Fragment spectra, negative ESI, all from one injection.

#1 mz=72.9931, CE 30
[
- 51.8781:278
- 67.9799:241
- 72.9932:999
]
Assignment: Ion formula C2HO3-; adduct and structure open. Another ion of the same compound would help confirm this. The spectrum may be mixed. Eluted at 234 s.

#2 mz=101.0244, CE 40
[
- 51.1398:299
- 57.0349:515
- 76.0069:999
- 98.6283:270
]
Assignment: Ion formula C4H5O3-; adduct and structure open. This scan alone may not settle the call. Some main peaks are unassigned, so the spectrum may be mixed. Eluted at 234 s.

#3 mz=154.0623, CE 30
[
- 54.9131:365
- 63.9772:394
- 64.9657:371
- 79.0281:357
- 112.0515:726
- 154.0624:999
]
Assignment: Tentative composition C6H8N3O2-. Eluted at 236 s.

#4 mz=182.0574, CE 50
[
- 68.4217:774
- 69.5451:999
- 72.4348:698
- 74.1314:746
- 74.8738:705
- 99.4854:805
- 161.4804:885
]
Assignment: Tentative composition C7H8N3O3-. This scan alone may not settle the call. Some main peaks are unassigned, so the spectrum may be mixed. Eluted at 236 s.

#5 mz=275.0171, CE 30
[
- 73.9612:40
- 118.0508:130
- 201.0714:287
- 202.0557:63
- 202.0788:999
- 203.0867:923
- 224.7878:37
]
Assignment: Ion formula C6H12O10P-; adduct and structure open. Some main peaks are unassigned, so the spectrum may be mixed. The spectrum may be mixed. Eluted at 237 s.

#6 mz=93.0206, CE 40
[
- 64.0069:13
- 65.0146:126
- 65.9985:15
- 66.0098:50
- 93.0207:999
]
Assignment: Ion C3HN4-, likely [M-H]- of C3H2N4; structure open. Eluted at 237 s.

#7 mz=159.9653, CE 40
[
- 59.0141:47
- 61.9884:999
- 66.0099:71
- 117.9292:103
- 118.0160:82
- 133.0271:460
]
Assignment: Probably not a sample metabolite as such: salt cluster ion, C2H3NO5K-. This scan alone may not settle the call. Eluted at 237 s.

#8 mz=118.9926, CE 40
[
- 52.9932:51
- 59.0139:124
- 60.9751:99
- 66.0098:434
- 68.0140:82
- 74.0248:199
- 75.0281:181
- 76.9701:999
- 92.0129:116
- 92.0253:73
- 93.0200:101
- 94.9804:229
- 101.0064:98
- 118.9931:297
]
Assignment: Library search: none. No formula scored well. Low-mass fragments fit 59.0139 C2H3O2-. Eluted at 237 s.

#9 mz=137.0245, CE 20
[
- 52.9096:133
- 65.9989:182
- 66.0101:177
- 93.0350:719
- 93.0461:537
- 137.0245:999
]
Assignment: Ion C7H5O3-, likely [M-H]- of C7H6O3; structure open. The spectrum may be mixed. Eluted at 240 s.

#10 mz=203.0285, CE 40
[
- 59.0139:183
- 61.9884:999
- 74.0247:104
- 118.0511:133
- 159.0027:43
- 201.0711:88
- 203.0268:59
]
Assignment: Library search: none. No formula scored well. Low-mass fragments fit 74.0247 C2H4NO2-. Eluted at 242 s.

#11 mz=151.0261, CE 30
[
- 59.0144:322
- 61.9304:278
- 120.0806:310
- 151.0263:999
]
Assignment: Tentative composition C5H3N4O2-. Eluted at 243 s.

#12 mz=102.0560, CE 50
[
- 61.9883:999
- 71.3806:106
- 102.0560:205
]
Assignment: Ion formula C4H8NO2-; adduct and structure open. This scan alone may not settle the call. Some main peaks are unassigned, so the spectrum may be mixed. The spectrum may be mixed. Eluted at 243 s.

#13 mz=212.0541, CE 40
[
- 128.0356:113 (C5H6NO3- (loss of C2H5NaO2))
- 130.0512:999 (C5H8NO3- (loss of C2H3NaO2))
- 201.0711:40
- 202.0788:140
- 203.0869:108
- 212.0535:24 (C7H11NNaO5- precursor)
]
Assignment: Ion C7H11NNaO5-, likely [M+Na-2H]- of C7H13NO5; structure open. Class: Carboxylic acids and derivatives. Another ion of the same compound would help confirm this. Eluted at 243 s.

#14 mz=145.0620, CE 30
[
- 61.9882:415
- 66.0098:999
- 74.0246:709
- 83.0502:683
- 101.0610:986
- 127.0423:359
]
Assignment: Ion formula C5H9N2O3-; adduct and structure open. The spectrum may be mixed. Eluted at 244 s.

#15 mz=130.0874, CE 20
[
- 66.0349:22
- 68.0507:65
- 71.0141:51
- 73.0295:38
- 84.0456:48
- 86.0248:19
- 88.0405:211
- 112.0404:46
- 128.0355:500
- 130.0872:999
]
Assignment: Ion C6H12NO2-, likely [M-H]- of C6H13NO2; structure open. The spectrum may be mixed. Eluted at 245 s.

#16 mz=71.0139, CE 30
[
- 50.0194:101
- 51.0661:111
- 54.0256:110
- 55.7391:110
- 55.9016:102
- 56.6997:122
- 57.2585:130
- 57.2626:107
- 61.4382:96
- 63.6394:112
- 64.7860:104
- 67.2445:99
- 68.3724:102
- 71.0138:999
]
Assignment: Tentative composition C3H3O2-. May be an in-source fragment. Eluted at 245 s.

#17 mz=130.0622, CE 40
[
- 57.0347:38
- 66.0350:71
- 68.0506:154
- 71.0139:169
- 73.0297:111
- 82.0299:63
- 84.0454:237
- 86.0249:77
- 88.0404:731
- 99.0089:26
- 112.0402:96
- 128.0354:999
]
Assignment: Ion C4H8N3O2-, likely [M-H]- of C4H9N3O2; structure open. The spectrum may be mixed. Eluted at 246 s.

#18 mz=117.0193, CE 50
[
- 58.9283:20
- 59.0139:752 (C2H3O2- (loss of C2H2O2))
- 71.0138:43 (C3H3O2- (loss of CH2O2))
- 73.0295:420 (C3H5O2- (loss of CO2))
- 74.0247:56
- 89.0244:56 (C3H5O3- (loss of CO))
- 90.0098:100
- 99.0091:47 (C4H3O3- (loss of H2O))
- 99.9258:999
- 117.0205:784 (C4H5O4- precursor)
]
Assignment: Ion formula C4H5O4-; adduct and structure open. Eluted at 247 s.

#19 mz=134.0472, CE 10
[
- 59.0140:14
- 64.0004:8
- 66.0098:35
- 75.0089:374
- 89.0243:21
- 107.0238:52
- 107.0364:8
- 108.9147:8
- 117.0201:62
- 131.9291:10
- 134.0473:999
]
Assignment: Ion formula C5H4N5-; adduct and structure open. Eluted at 247 s.

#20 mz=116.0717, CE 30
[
- 59.0138:19 (C2H3O2- (loss of C3H7N))
- 72.0455:36 (C3H6NO- (loss of C2H4O))
- 73.0296:13 (C3H5O2- (loss of C2H5N))
- 74.0246:39 (C2H4NO2- (loss of C3H6))
- 98.0249:49
- 99.9259:51
- 116.0718:999 (C5H10NO2- precursor)
]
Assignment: Ion C5H10NO2-, likely [M-H]- of C5H11NO2; structure open. Class: Carboxylic acids and derivatives. Eluted at 247 s.
Chance of each structure for C5H11NO2 [M-H]-: VALINE, CC(C)C(N)C(=O)O (0.10); other (0.90)

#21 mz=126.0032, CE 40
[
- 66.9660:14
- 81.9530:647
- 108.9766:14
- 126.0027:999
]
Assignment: Likely inorganic or metal-containing ion. Eluted at 248 s.

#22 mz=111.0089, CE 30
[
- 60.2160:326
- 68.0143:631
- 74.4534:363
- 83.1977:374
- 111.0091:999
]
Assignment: Ion formula C5H3O3-; adduct and structure open. May be an in-source fragment. The spectrum may be mixed. Eluted at 248 s.

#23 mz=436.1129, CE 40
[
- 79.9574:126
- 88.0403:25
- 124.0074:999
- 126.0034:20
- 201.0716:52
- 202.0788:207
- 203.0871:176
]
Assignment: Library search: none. Candidate ion formulas, none certain: C23H19FN3O3S- (score 0.56, explains 100%). If right, neutral C23H20FN3O3S, [M-H]-. Eluted at 248 s.

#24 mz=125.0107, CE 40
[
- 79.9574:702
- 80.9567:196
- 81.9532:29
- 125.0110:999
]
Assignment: C2H7NO3S, seen as [M-H]-; assigned to Taurine, NCCS(=O)(=O)O. Class: Organic sulfonic acids and derivatives. What was isolated is the M+1 isotope of that ion. Eluted at 248 s.

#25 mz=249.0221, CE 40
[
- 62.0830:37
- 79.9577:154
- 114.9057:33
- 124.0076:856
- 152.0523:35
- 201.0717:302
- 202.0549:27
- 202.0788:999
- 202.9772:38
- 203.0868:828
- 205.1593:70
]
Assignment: Ion formula C4H13N2O6S2-; adduct and structure open. Another ion of the same compound would help confirm this. Some main peaks are unassigned, so the spectrum may be mixed. Eluted at 248 s.

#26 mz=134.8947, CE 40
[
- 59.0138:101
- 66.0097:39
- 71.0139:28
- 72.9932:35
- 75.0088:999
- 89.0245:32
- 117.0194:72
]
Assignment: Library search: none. No formula scored well. The spectrum may be mixed. Eluted at 248 s.

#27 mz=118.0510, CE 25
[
- 72.0091:70 (C2H2NO2- (loss of C2H6O))
- 74.0247:999 (C2H4NO2- glycinate)
- 118.0510:507 (C4H8NO3- precursor)
]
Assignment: Likely threonine, CC(O)C(N)C(=O)O (C4H9NO3, [M-H]-). Class: Carboxylic acids and derivatives. Eluted at 249 s.
Chance of each structure for C4H9NO3 [M-H]-: threonine, CC(O)C(N)C(=O)O (0.80); 1-amino-1,3-dihydroxybutan-2-one, CC(O)C(=O)C(N)O (0.04); other (0.16)

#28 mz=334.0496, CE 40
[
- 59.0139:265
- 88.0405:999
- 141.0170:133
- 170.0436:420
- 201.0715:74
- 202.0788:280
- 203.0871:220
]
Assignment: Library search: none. No formula scored well. Low-mass fragments fit 88.0405 C3H6NO2-, 59.0139 C2H3O2-. Eluted at 250 s.

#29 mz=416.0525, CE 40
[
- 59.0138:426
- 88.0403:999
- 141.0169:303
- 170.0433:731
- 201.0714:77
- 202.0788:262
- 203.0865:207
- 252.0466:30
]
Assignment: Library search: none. Candidate ion formulas, none certain: C16H13F3N3O5S- (score 0.15, explains 94%). Low-mass fragments fit 88.0403 C3H6NO2-, 59.0138 C2H3O2-. Eluted at 250 s.

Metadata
MS platform: Thermo Orbitrap Exploris 120
Run details: run type: pooled QC; chromatography: HILIC; Atlantis Premier BEH Z-HILIC Column (2.1 × 100 mm, 1.7 μm); material: Tumor cells
Data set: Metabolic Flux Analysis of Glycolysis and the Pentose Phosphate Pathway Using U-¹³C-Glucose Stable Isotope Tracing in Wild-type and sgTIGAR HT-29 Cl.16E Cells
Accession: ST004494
